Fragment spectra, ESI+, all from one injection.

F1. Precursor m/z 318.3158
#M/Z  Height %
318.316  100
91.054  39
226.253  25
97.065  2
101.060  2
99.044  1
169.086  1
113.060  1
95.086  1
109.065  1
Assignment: Likely Benzalkonium, CCCCCCCCCCCCC[N+](C)(C)Cc1ccccc1 or a close isomer (C22H40N, [M]+). Class: Benzene and substituted derivatives. Confidence 0.79. Retention time: 10.3 min.
Structure candidates for C22H40N [M]+, most likely first: 0.79 Benzalkonium, CCCCCCCCCCCCC[N+](C)(C)Cc1ccccc1; 0.21 not listed
Fragment ions: 91.054 C7H7+; 226.253 C15H32N+ (loss of C7H8); 318.316 C22H40N+ (precursor)

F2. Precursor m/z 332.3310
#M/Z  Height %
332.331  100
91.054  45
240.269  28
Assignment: [M]+ of C23H42N: Benzyl-dimethyl-tetradecylammonium, CCCCCCCCCCCCCC[N+](C)(C)Cc1ccccc1, or an isomer much like it. Class: Benzene and substituted derivatives. Confidence 0.97. Retention time: 10.4 min.
Structure candidates for C23H42N [M]+, most likely first: 0.97 Benzyl-dimethyl-tetradecylammonium, CCCCCCCCCCCCCC[N+](C)(C)Cc1ccccc1; 0.03 not listed
Fragment ions: 91.054 C7H7+; 240.269 C16H34N+ (loss of C7H8); 332.331 C23H42N+ (precursor)

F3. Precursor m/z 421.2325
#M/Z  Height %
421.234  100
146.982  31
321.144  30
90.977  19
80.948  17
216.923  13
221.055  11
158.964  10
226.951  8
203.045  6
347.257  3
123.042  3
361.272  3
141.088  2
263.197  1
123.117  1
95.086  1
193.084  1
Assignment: [M+Na]+ of C18H39O7P, probably Tri(butoxyethyl)phosphate, CCCCOCCOP(=O)(OCCOCCCC)OCCOCCCC. Class: Organic phosphoric acids and derivatives. Confidence 0.87. Retention time: 10.5 min.
Structure candidates for C18H39O7P [M+Na]+, most likely first: 0.87 Tri(butoxyethyl)phosphate, CCCCOCCOP(=O)(OCCOCCCC)OCCOCCCC; 0.13 not listed
Fragment ions: 95.086 C7H11+; 123.117 C9H15+; 141.088 C6H14NaO2+; 146.982 C2H5NaO4P+; 203.045 C6H13NaO4P+; 221.055 C6H15NaO5P+; 321.144 C12H27NaO6P+ (loss of C6H12O); 421.234 C18H39NaO7P+ (precursor)

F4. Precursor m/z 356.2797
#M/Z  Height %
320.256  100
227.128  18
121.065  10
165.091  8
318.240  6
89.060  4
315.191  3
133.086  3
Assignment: Ion formula C20H38NO4+; adduct and structure open. Retention time: 10.5 min.

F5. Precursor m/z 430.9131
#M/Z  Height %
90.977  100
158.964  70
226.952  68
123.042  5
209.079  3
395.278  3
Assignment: Reads as inorganic or metal-containing ion. Confidence 0.80. Retention time: 10.5 min.

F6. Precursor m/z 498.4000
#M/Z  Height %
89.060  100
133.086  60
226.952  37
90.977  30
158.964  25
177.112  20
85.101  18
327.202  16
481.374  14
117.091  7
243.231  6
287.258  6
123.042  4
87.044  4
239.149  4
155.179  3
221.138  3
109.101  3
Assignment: [M+NH4]+ of C25H52O8; a weak lead is CCCCCCCCCCCOCCOCCOCCOCCOCCOCCOCCO or something close to it. Class: Organooxygen compounds. Confidence 0.66. Retention time: 10.6 min.
Structure candidates for C25H52O8 [M+NH4]+, most likely first: 0.66 CCCCCCCCCCCOCCOCCOCCOCCOCCOCCOCCO; 0.34 not listed
Fragment ions: 85.101 C6H13+; 89.060 C4H9O2+; 117.091 C6H13O2+; 133.086 C6H13O3+; 177.112 C8H17O4+; 243.231 C15H31O2+; 327.202 C14H31O8+ (loss of C11H25N); 481.374 C25H53O8+ (loss of NH3)

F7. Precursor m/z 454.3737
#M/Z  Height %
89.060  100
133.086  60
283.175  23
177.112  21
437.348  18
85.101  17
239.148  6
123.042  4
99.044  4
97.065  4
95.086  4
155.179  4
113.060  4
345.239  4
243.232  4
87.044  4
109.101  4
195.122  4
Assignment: [M+NH4]+ of C23H48O7; a weak lead is CCCCCCCCCCCOCCOCCOCCOCCOCCOCCO or something close to it. Class: Organooxygen compounds. Confidence 0.65. Retention time: 10.7 min.
Structure candidates for C23H48O7 [M+NH4]+, most likely first: 0.65 CCCCCCCCCCCOCCOCCOCCOCCOCCOCCO; 0.35 not listed
Fragment ions: 85.101 C6H13+; 89.060 C4H9O2+; 95.086 C7H11+; 97.065 C6H9O+; 99.044 C5H7O2+; 133.086 C6H13O3+; 155.179 C11H23+; 177.112 C8H17O4+; 239.148 C10H23O6+; 283.175 C12H27O7+ (loss of C11H25N); 437.348 C23H49O7+ (loss of NH3)

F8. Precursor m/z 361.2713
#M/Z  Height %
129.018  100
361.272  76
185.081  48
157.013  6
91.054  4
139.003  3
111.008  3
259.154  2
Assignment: Ion formula C21H38NaO3+; adduct and structure open. Another ion of the same compound would help confirm this. Much of the strong signal is not assigned to this ion. Retention time: 10.8 min.

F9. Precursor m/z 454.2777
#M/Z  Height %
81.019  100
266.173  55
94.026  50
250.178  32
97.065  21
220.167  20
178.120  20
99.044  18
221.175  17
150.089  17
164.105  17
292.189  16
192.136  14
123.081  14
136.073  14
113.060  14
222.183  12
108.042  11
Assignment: Best ion formula, uncertain: C22H41NNaO7+. Confidence 0.59. Retention time: 10.9 min.
Fragment ions: 81.019 CH5O4+; 94.026 C3H5NNaO+; 97.065 C6H9O+; 99.044 C5H7O2+; 108.042 C4H7NNaO+; 113.060 C6H9O2+; 123.081 C8H11O+; 136.073 C6H11NNaO+; 150.089 C7H13NNaO+; 164.105 C8H15NNaO+; 178.120 C9H17NNaO+; 192.136 C10H19NNaO+; 220.167 C12H23NNaO+; 221.175 C11H25O4+; 222.183 C12H25NNaO+; 250.178 C13H25NNaO2+; 266.173 C13H25NNaO3+ (loss of C9H16O4); 292.189 C15H27NNaO3+ (loss of C7H14O4)

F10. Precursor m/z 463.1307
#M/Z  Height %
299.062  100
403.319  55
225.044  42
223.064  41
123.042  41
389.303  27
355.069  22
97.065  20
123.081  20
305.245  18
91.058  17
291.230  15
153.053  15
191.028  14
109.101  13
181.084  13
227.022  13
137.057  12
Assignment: Best ion formula, uncertain: C23H22F3N2O3S+. Confidence 0.75. Retention time: 10.9 min.
Fragment ions: 91.058 C4H11S+; 97.065 C6H9O+; 109.101 C8H13+; 123.042 C5H6F3+; 123.081 C8H11O+; 137.057 C6H8F3+; 153.053 C6H8F3O+; 181.084 C8H12F3O+; 299.062 C16H9F2N2O2+ (loss of C7H13FOS); 355.069 C19H10F3N2O2+ (loss of C4H12OS)

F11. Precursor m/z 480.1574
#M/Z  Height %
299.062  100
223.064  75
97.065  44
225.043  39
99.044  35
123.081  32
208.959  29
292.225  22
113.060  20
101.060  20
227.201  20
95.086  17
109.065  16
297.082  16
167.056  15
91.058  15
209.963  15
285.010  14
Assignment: Best ion formula, uncertain: C23H25F3N3O3S+. Another ion of the same compound would help confirm this. Confidence 0.65. Retention time: 10.9 min.
Fragment ions: 91.058 C4H11S+; 95.086 C7H11+; 97.065 C6H9O+; 99.044 C5H7O2+; 101.060 C5H9O2+; 113.060 C6H9O2+; 123.081 C8H11O+; 297.082 C20H10FN2+ (loss of C3H15F2NO3S); 299.062 C16H9F2N2O2+ (loss of C7H16FNOS)

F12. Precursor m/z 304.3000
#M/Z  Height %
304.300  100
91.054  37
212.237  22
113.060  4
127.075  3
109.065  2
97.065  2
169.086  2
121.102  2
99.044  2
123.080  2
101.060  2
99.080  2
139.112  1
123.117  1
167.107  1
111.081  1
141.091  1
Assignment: Ion formula C21H38N+; adduct and structure open. This scan alone may not settle the call. Confidence 0.96. Retention time: 11.0 min.
Fragment ions: 91.054 C7H7+; 121.102 C9H13+ (loss of C12H25N); 212.237 C14H30N+ (loss of C7H8); 304.300 C21H38N+ (precursor)

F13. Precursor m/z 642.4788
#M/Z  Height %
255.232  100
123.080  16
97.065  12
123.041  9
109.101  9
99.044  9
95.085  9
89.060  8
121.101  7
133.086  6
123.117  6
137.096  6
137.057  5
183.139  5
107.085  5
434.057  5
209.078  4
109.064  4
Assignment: Ion C32H68NO11+, likely [M+NH4]+ of C32H64O11; structure open. Confidence 0.84. Retention time: 11.0 min.
Structure candidates for C32H64O11 [M+NH4]+, most likely first: 0.46 CCCCCCCCCCCCCC(=O)OCCOCCOCCOCCOCCOCCOCCOCCOCCO; 0.54 not listed
Fragment ions: 89.060 C4H9O2+; 95.085 C7H11+; 97.065 C6H9O+; 99.044 C5H7O2+; 107.085 C8H11+; 109.064 C7H9O+; 109.101 C8H13+; 121.101 C9H13+; 123.080 C8H11O+; 123.117 C9H15+; 133.086 C6H13O3+; 137.096 C9H13O+; 255.232 C16H31O2+

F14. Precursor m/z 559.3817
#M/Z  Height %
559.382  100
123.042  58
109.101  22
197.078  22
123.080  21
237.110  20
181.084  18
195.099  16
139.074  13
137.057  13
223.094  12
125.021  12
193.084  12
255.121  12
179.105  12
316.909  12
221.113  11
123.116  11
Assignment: [M+Na]+ of C28H56O9; a weak lead is CCCCCCCCCCCCCC(=O)OCCOCCOCCOCCOCCOCCOCCO or something close to it. Another ion of the same compound would help confirm this. Confidence 0.51. Retention time: 11.1 min.
Fragment ions: 109.101 C8H13+; 123.042 C5H8NaO2+; 123.080 C8H11O+; 123.116 C9H15+; 125.021 C4H6NaO3+; 137.057 C6H10NaO2+; 179.105 C9H16NaO2+; 181.084 C8H14NaO3+; 195.099 C9H16NaO3+; 197.078 C8H14NaO4+; 255.121 C11H20NaO5+; 559.382 C28H56NaO9+ (precursor)

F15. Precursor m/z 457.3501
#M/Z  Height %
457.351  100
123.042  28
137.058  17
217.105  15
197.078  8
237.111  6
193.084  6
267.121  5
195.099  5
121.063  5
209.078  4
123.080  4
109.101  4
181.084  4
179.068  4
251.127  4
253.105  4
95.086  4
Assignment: Best ion formula, uncertain: C24H50NaO6+. Another ion of the same compound would help confirm this. Confidence 0.70. Retention time: 11.1 min.
Fragment ions: 95.086 C7H11+; 109.101 C8H13+; 123.080 C8H11O+; 217.105 C8H18NaO5+; 457.351 C24H50NaO6+ (precursor)

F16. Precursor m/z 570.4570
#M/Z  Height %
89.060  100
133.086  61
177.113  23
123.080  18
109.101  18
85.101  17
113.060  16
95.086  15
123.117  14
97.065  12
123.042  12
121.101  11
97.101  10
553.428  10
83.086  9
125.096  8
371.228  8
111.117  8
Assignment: Ion C29H64NO9+, likely [M+NH4]+ of C29H60O9; structure open. This scan alone may not settle the call. Confidence 0.82. Retention time: 11.1 min.
Structure candidates for C29H60O9 [M+NH4]+, most likely first: 0.21 CCCCCCCCCCCC(C)OCCOCCOCCOCCOCCOCCOCCOCCO; 0.11 CCCCCCCCCCCCCOCCOCCOCCOCCOCCOCCOCCOCCO; 0.03 CCCCCCCCCCC(CC)OCCOCCOCCOCCOCCOCCOCCOCCO (in silico); 0.03 CCCCCCC(CCCCCC)OCCOCCOCCOCCOCCOCCOCCOCCO (in silico); 0.62 not listed
Fragment ions: 83.086 C6H11+; 85.101 C6H13+; 89.060 C4H9O2+; 95.086 C7H11+; 97.065 C6H9O+; 97.101 C7H13+; 109.101 C8H13+; 111.117 C8H15+; 113.060 C6H9O2+; 121.101 C9H13+; 123.080 C8H11O+; 123.117 C9H15+; 125.096 C8H13O+; 133.086 C6H13O3+; 177.113 C8H17O4+; 371.228 C16H35O9+ (loss of C13H29N)

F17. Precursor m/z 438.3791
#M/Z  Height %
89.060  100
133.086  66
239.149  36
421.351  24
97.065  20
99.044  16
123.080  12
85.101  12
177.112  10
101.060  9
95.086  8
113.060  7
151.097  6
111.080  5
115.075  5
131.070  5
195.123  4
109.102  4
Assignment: Ion C23H52NO6+, likely [M+NH4]+ of C23H48O6; structure open. Confidence 0.79. Retention time: 11.1 min.
Structure candidates for C23H48O6 [M+NH4]+, most likely first: 0.29 2-[2-[2-[2-(2-tridecoxyethoxy)ethoxy]ethoxy]ethoxy]ethanol, CCCCCCCCCCCCCOCCOCCOCCOCCOCCO; 0.71 not listed
Fragment ions: 85.101 C6H13+; 95.086 C7H11+; 97.065 C6H9O+; 99.044 C5H7O2+; 101.060 C5H9O2+; 109.102 C8H13+; 111.080 C7H11O+; 113.060 C6H9O2+; 115.075 C6H11O2+; 123.080 C8H11O+; 131.070 C6H11O3+; 151.097 C6H15O4+; 195.123 C8H19O5+; 239.149 C10H23O6+ (loss of C13H29N)

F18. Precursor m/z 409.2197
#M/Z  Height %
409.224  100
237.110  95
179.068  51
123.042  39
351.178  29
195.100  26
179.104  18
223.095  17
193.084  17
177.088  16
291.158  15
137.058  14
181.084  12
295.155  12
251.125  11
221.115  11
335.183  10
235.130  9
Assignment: Ranked ion formulas (unconfirmed): C20H34NaO7+, score 0.33. Retention time: 11.2 min.

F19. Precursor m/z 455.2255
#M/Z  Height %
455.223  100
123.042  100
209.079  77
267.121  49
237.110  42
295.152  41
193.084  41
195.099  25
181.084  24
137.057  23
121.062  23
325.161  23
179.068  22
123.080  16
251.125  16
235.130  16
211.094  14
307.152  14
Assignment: Fragments with one fitting formula: 123.080 C8H11O+. Ranked ion formulas (unconfirmed): C21H36NaO9+, score 0.35. Retention time: 11.2 min.

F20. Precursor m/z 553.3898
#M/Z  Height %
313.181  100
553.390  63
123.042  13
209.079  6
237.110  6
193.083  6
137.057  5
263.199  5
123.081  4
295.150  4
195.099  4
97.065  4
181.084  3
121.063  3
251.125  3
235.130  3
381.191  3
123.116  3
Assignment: Best ion formula, uncertain: C30H58NaO5S+. Confidence 0.55. Retention time: 11.3 min.
Fragment ions: 123.042 C5H8NaO2+; 123.081 C8H11O+; 137.057 C6H10NaO2+; 193.083 C9H14NaO3+; 209.079 C9H14NaO4+; 237.110 C11H18NaO4+; 263.199 C15H28NaO2+; 313.181 C15H30NaO3S+; 553.390 C30H58NaO5S+ (precursor)

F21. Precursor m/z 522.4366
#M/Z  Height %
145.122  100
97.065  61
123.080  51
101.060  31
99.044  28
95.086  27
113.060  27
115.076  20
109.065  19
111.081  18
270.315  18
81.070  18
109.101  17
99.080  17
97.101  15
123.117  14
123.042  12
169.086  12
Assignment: Best ion formula, uncertain: C28H60NO7+. Another ion of the same compound would help confirm this. Confidence 0.85. Retention time: 11.3 min.
Fragment ions: 81.070 C6H9+; 95.086 C7H11+; 97.065 C6H9O+; 97.101 C7H13+; 99.044 C5H7O2+; 99.080 C6H11O+; 101.060 C5H9O2+; 109.065 C7H9O+; 109.101 C8H13+; 111.081 C7H11O+; 113.060 C6H9O2+; 115.076 C6H11O2+; 123.080 C8H11O+; 123.117 C9H15+; 145.122 C8H17O2+; 169.086 C9H13O3+; 270.315 C18H40N+

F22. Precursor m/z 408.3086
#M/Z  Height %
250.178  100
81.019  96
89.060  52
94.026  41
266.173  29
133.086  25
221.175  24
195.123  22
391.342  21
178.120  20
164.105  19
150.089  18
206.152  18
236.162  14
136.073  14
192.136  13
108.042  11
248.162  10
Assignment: Best ion formula, uncertain: C22H43NNaO4+. Confidence 0.59. Retention time: 11.4 min.
Fragment ions: 81.019 CH5O4+; 94.026 C3H5NNaO+; 108.042 C4H7NNaO+; 136.073 C6H11NNaO+; 150.089 C7H13NNaO+; 164.105 C8H15NNaO+; 178.120 C9H17NNaO+; 192.136 C10H19NNaO+; 206.152 C11H21NNaO+; 221.175 C11H25O4+ (loss of C11H18NNa); 236.162 C12H23NNaO2+ (loss of C10H20O2); 248.162 C13H23NNaO2+ (loss of C9H20O2); 250.178 C13H25NNaO2+ (loss of C9H18O2); 266.173 C13H25NNaO3+ (loss of C9H18O)

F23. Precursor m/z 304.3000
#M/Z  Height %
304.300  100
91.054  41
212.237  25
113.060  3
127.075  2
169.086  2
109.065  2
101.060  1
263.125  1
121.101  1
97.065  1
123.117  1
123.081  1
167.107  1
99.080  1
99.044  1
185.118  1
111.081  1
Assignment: [M]+ of C21H38N: Benzododecinium, CCCCCCCCCCCC[N+](C)(C)Cc1ccccc1, or an isomer much like it. Class: Benzene and substituted derivatives. This scan alone may not settle the call. Confidence 0.90. Retention time: 11.7 min.
Structure candidates for C21H38N [M]+, most likely first: 0.90 Benzododecinium, CCCCCCCCCCCC[N+](C)(C)Cc1ccccc1; 0.10 not listed
Fragment ions: 91.054 C7H7+; 212.237 C14H30N+ (loss of C7H8); 304.300 C21H38N+ (precursor)

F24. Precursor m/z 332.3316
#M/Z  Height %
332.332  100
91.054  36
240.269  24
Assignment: [M]+ of C23H42N: Benzyl-dimethyl-tetradecylammonium, CCCCCCCCCCCCCC[N+](C)(C)Cc1ccccc1, or an isomer much like it. Class: Benzene and substituted derivatives. Confidence 0.97. Retention time: 12.1 min.
Structure candidates for C23H42N [M]+, most likely first: 0.97 Benzyl-dimethyl-tetradecylammonium, CCCCCCCCCCCCCC[N+](C)(C)Cc1ccccc1; 0.03 not listed
Fragment ions: 91.054 C7H7+; 240.269 C16H34N+ (loss of C7H8); 332.332 C23H42N+ (precursor)

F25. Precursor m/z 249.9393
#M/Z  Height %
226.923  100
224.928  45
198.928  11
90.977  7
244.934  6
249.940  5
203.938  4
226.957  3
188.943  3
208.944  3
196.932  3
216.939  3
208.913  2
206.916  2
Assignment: Reads as inorganic or metal-containing ion. Confidence 0.80. Retention time: 13.3 min.

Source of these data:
Source given for the study: environmental samples
Instrument: Q Exactive
Preparation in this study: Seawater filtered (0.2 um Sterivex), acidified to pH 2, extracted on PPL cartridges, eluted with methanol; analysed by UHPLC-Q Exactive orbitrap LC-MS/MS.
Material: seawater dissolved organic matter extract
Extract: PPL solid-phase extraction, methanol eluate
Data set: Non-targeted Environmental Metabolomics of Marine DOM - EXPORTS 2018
